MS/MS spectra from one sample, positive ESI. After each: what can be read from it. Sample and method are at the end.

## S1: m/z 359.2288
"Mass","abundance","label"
"260.159","4","C11H22N3O4+ (C5H9NO lost)"
"243.133","10","C11H19N2O4+"
"242.150","14","C11H20N3O3+"
"228.134","26","C10H18N3O3+"
"211.108","14","C10H15N2O3+"
"200.140","2",""
"197.129","6","C10H17N2O2+"
"194.081","7","C10H12NO3+"
"171.113","1",""
"152.071","1",""
"143.118","3",""
"132.102","5","C6H14NO2+"
"129.102","2",""
"117.102","28","C5H13N2O+"
"101.071","2",""
"86.096","12","C5H12N+"
"84.081","5","C5H10N+"
"84.045","4","C4H6NO+"
"83.061","2",""
"72.081","100","C4H10N+"
"70.065","3",""
"55.055","5","C4H7+"
Which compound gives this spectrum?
[M+H]+ of C16H30N4O5; a weak lead is Val-Gln-Ile, CCC(C)C(NC(=O)C(CCC(N)=O)NC(=O)C(N)C(C)C)C(=O)O or something close to it. Likely class: Carboxylic acids and derivatives. (p = 0.51). tR 2.3 min.
Ranked candidates for C16H30N4O5 [M+H]+: Val-Gln-Ile, CCC(C)C(NC(=O)C(CCC(N)=O)NC(=O)C(N)C(C)C)C(=O)O 16% | Val-Gln-Leu, CC(C)CC(NC(=O)C(CCC(N)=O)NC(=O)C(N)C(C)C)C(=O)O 13% | not listed 71%

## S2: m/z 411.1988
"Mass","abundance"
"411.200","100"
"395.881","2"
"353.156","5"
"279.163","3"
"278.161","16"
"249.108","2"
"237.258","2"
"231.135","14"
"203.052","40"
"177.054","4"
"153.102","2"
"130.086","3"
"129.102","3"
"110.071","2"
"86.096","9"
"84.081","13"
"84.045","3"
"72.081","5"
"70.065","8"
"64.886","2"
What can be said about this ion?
Neutral losses: C6H12O6 to 231.135. By mass alone: 130.086 C6H12NO2+, 129.102 C6H13N2O+, 110.071 C5H8N3+, 86.096 C5H12N+, 84.081 C5H10N+, 84.045 C4H6NO+, 72.081 C4H10N+, 70.065 C4H8N+. Commonly read as 86.096 (leucine or isoleucine immonium), 84.081 (lysine or pipecolate immonium), 70.065 (proline immonium), though other structures fit. Formula: undetermined. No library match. tR 2.4 min.

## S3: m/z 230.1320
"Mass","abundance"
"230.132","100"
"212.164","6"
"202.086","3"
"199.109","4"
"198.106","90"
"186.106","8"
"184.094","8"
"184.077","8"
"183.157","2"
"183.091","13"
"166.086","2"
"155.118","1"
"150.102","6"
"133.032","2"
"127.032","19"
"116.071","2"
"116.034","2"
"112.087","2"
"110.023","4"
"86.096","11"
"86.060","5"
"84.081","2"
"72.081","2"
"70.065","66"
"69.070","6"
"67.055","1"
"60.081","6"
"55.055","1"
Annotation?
Neutral losses: CH4O to 198.106. By mass alone: 86.096 C5H12N+, 86.060 C4H8NO+, 70.065 C4H8N+, 69.070 C5H9+, 60.081 C3H10N+. Commonly read as 70.065 (proline immonium), though other structures fit. Ranked ion formulas (unconfirmed): C10H20N3OS+, score 0.16. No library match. tR 2.4 min.

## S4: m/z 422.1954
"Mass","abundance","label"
"333.147","8","C14H25N2O5S+ (C3H7NO2 lost)"
"315.136","1",""
"293.152","16","C12H25N2O4S+"
"276.126","42","C12H22NO4S+"
"177.040","3",""
"176.037","87","C6H10NO3S+"
"159.084","23","C8H15OS+"
"159.031","1",""
"158.027","100","C6H8NO2S+"
"144.065","3",""
"130.050","4","C5H8NO3+"
"129.102","1",""
"129.066","4",""
"126.055","1",""
"120.080","2",""
"116.016","7","C4H6NOS+"
"104.016","3",""
"101.096","2",""
"86.096","4",""
"84.081","4",""
"84.044","6","C4H6NO+"
"83.086","21","C6H11+"
"72.081","2",""
"70.065","5","C4H8N+"
"55.055","7","C4H7+"
"55.018","2",""
Best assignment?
C17H32N3O7S+; most likely C17H31N3O7S as [M+H]+. No structure assigned. (p = 0.73). tR 2.4 min.

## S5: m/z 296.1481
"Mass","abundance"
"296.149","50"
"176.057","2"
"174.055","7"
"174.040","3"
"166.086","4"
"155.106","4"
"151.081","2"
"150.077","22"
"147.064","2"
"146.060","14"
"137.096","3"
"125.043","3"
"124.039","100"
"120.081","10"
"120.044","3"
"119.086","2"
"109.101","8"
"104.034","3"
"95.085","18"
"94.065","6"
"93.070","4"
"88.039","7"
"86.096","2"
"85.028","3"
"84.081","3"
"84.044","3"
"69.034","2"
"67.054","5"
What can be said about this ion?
By mass alone: 150.077 C6H8N5+, 124.039 C6H6NO2+, 120.081 C8H10N+, 109.101 C8H13+, 95.085 C7H11+, 94.065 C6H8N+, 88.039 C3H6NO2+. Ranked ion formulas (unconfirmed): C15H22NO5+, score 0.20. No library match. tR 2.4 min.

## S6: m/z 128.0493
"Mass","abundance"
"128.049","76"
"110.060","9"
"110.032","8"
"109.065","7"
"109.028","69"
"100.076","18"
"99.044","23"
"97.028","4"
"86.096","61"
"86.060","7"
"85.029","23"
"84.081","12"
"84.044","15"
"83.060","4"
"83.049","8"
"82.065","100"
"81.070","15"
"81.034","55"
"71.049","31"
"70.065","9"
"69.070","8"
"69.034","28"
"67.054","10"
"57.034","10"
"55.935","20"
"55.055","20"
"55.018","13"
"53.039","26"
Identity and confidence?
By mass alone: 55.055 C4H7+, 53.039 C4H5+. Formula: undetermined. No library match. tR 2.4 min.

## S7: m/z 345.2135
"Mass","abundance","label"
"345.212","100","C15H29N4O5+ precursor"
"342.660","4",""
"327.098","5",""
"264.169","21","C14H22N3O2+ (CH7NO3 lost)"
"237.254","5",""
"175.119","18","C6H15N4O2+"
"158.092","9","C6H12N3O2+"
"143.118","5","C7H15N2O+"
"137.060","9","C8H9O2+"
"136.039","34","C7H6NO2+"
"130.086","5","C6H12NO2+"
"129.102","5","C6H13N2O+"
"116.070","5","C5H10NO2+"
"115.086","6","C5H11N2O+"
"112.087","15","C5H10N3+"
"91.915","5",""
"86.096","8","C5H12N+"
"86.060","8","C4H8NO+"
"84.081","22","C5H10N+"
"72.081","16","C4H10N+"
"70.065","40","C4H8N+"
"60.045","5","C2H6NO+"
"51.026","3",""
Which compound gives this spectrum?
C15H29N4O5+; most likely C15H28N4O5 as [M+H]+. No structure assigned. This scan alone may not settle the call. (p = 0.77). tR 2.4 min.
Ranked candidates for C15H28N4O5 [M+H]+: N=C(N)NCCCC(NC(=O)CCCCCCCC(=O)O)C(=O)O (in silico) 13% | not listed 87%

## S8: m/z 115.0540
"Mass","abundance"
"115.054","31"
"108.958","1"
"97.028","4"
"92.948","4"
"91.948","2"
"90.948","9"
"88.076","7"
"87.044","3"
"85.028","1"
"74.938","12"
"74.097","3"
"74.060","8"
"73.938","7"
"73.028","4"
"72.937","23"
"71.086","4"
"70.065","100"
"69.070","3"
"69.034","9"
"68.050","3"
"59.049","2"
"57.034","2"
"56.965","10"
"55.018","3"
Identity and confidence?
Formula: undetermined. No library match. tR 2.4 min.

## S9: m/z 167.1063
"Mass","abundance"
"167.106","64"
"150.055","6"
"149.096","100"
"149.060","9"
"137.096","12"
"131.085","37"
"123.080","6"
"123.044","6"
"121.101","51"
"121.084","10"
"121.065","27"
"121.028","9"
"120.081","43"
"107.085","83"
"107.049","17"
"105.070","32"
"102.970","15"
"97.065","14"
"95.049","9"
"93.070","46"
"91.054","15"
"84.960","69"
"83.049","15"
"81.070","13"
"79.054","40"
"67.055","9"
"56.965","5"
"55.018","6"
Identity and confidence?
Neutral losses: H2O to 149.096, 2 H2O to 131.085, CH2O2 to 121.101, C2H4O2 to 107.085. By mass alone: 149.096 C10H13O+, 137.096 C9H13O+, 123.080 C8H11O+, 123.044 C7H7O2+, 121.101 C9H13+, 121.065 C8H9O+, 120.081 C8H10N+, 107.085 C8H11+, 107.049 C7H7O+, 105.070 C8H9+, 97.065 C6H9O+, 95.049 C6H7O+, 93.070 C7H9+, 91.054 C7H7+, 83.049 C5H7O+, 81.070 C6H9+, 79.054 C6H7+, 67.055 C5H7+, 55.018 C3H3O+. Commonly read as 120.081 (phenylalanine immonium), 91.054 (benzyl or tropylium), though other structures fit. Formula: undetermined. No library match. tR 2.4 min.

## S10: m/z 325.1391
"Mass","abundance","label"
"325.134","12",""
"308.132","2",""
"307.127","27",""
"289.117","2",""
"265.071","1",""
"192.085","5",""
"191.081","100","C10H11N2O2+ (*n1c(=O)c(=O)[nH]c2cc(C)c(C)cc21)"
"175.087","6","C10H11N2O+"
"173.071","3",""
"147.091","2",""
"117.055","3",""
"99.044","9","C5H7O2+"
"85.029","3",""
"84.081","3",""
"81.034","14","C5H5O+"
"71.049","6","C4H7O+"
"70.065","2",""
"69.034","11","C4H5O+"
"57.034","2",""
"55.018","1",""
What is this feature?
Likely Quinoxalinedione + 2Methyl +, Cc1cc2[nH]c(=O)c(=O)n(CC(O)C(O)C(O)CO)c2cc1C (C15H20N2O6, [M+H]+). Likely class: Diazanaphthalenes. (p = 0.84). tR 2.5 min.
Ranked candidates for C15H20N2O6 [M+H]+: Quinoxalinedione + 2Methyl +, Cc1cc2[nH]c(=O)c(=O)n(CC(O)C(O)C(O)CO)c2cc1C 84% | not listed 16%

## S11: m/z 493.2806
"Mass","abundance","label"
"493.280","100","C28H37N4O4+ precursor"
"476.253","7","C28H34N3O4+ (NH3 lost)"
"475.270","5","C28H35N4O3+ (H2O lost)"
"422.208","4","C24H28N3O4+ (C4H9N lost)"
"419.196","4","C25H27N2O4+ (C3H10N2 lost)"
"348.122","18","C21H18NO4+"
"347.138","3","C21H19N2O3+"
"322.143","12","C20H20NO3+"
"291.063","5","C16H9N3O3+•"
"265.086","32","C17H13O3+"
"253.086","5","C16H13O3+"
"251.070","41","C16H11O3+"
"229.202","11","C11H25N4O+"
"214.191","18","C11H24N3O+"
"212.176","4","C11H22N3O+"
"200.176","4","C10H22N3O+"
"171.149","4","C9H19N2O+"
"169.133","14","C9H17N2O+"
"155.118","38","C8H15N2O+"
"129.138","11","C7H17N2+"
"120.057","6","C8H8O+•"
"119.049","9","C8H7O+"
"113.071","4","C5H9N2O+"
"112.112","19","C7H14N+"
"110.096","6","C7H12N+"
"100.076","34","C5H10NO+"
"98.096","44","C6H12N+"
"84.081","22","C5H10N+"
What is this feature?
[M+H]+ of C28H36N4O4; a weak lead is O=C1C2c3cc(ccc3OC2c2ccc(O)cc2)C2CC(O)=NCCCN1CCCCNCCCN2 or something close to it. (p = 0.50). tR 2.5 min.
Ranked candidates for C28H36N4O4 [M+H]+: O=C1C2c3cc(ccc3OC2c2ccc(O)cc2)C2CC(O)=NCCCN1CCCCNCCCN2 28% | O=C1CC2NCCCNCCCCN(CCCN1)C(=O)C=Cc1ccc(O)c(c1)Oc1ccc2cc1 17% | O=C1CC2NCCCCNCCCN(CCCN1)C(=O)C1c3cc2ccc3OC1c1ccc(O)cc1 5% | O=C1CC2NCCCNCCCCN(CCCN1)C(=O)C1c3c(cccc32)OC1c1ccc(O)cc1 4% | not listed 46%

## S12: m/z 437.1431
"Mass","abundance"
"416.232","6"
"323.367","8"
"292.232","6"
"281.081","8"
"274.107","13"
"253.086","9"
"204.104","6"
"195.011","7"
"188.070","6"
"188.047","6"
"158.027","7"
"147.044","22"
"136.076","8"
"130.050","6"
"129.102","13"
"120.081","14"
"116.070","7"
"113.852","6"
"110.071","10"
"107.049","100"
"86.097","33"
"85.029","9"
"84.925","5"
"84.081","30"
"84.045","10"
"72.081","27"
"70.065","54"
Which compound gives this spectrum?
By mass alone: 136.076 C8H10NO+, 130.050 C5H8NO3+, 129.102 C6H13N2O+, 120.081 C8H10N+, 116.070 C5H10NO2+, 110.071 C5H8N3+, 107.049 C7H7O+, 86.097 C5H12N+, 85.029 C4H5O2+, 84.081 C5H10N+, 84.045 C4H6NO+, 72.081 C4H10N+, 70.065 C4H8N+. Commonly read as 86.097 (leucine or isoleucine immonium), 84.081 (lysine or pipecolate immonium), 70.065 (proline immonium), though other structures fit. Formula: undetermined. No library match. tR 2.5 min.

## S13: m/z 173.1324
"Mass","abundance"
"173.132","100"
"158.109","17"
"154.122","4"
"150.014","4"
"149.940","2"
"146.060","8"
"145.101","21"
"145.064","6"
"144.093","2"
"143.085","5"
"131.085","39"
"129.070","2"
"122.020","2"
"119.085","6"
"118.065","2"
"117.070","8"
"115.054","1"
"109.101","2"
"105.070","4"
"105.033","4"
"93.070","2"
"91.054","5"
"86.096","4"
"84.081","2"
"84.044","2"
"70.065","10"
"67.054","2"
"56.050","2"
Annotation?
Neutral losses: C2H4 to 145.101, C3H6 to 131.085, C4H8 to 117.070. By mass alone: 145.101 C11H13+, 143.085 C11H11+, 131.085 C10H11+, 119.085 C9H11+, 117.070 C9H9+, 105.070 C8H9+, 91.054 C7H7+, 67.054 C5H7+. Formula: undetermined. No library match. tR 2.5 min.

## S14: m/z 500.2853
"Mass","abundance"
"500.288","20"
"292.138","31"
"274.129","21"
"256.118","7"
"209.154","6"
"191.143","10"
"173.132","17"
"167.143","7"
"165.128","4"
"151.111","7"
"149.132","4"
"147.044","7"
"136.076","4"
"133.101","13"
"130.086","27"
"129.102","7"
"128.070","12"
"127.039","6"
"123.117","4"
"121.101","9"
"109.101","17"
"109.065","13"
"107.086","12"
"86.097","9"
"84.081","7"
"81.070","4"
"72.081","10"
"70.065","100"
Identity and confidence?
Ranked ion formulas (unconfirmed): C25H42NO9+, score 0.83. Assuming C25H42NO9+: assigned ions: 292.138 C12H22NO7+, 274.129 C12H20NO6+, 256.118 C12H18NO5+, 209.154 C13H21O2+, 191.143 C13H19O+, 173.132 C13H17+, 167.143 C11H19O+, 151.111 C10H15O+, 147.044 C9H7O2+, 133.101 C10H13+, 127.039 C6H7O3+, 123.117 C9H15+, 121.101 C9H13+, 109.101 C8H13+, 109.065 C7H9O+, 107.086 C8H11+. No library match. tR 2.5 min.

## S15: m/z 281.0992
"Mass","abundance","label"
"281.100","100","C10H21N2O3S2+ precursor"
"262.146","3",""
"249.028","3",""
"221.081","11",""
"220.133","12",""
"202.122","8",""
"192.137","14",""
"188.071","4",""
"185.039","7",""
"180.101","4","C10H14NO2+"
"170.997","3",""
"167.107","10","C10H15O2+"
"152.071","11","C8H10NO2+"
"135.081","3","C9H11O+"
"130.065","8","C9H8N+"
"124.087","3",""
"124.039","4","C6H6NO2+"
"120.081","4","C8H10N+"
"109.065","8","C7H9O+"
"98.975","3",""
"97.028","3","C5H5O2+"
"91.054","10","C7H7+"
"87.044","3","C4H7O2+"
"85.029","4","C4H5O2+"
"84.081","11","C5H10N+"
"81.070","6","C6H9+"
"72.081","11","C4H10N+"
"70.065","9","C4H8N+"
Which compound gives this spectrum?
Ion formula probably C10H21N2O3S2+. This spectrum alone may not be enough to confirm it. (p = 0.70). tR 2.5 min.

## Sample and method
Source given for the study: C57BL/6N
MS platform: Q Exactive
Material: control food
Latitude and longitude as deposited: 42.06 N, 87.67 W
Time: post stress
Extract: methanol-water (1:1)
Method: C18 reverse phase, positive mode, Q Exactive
Title: ONR Primary - Stool
MassIVE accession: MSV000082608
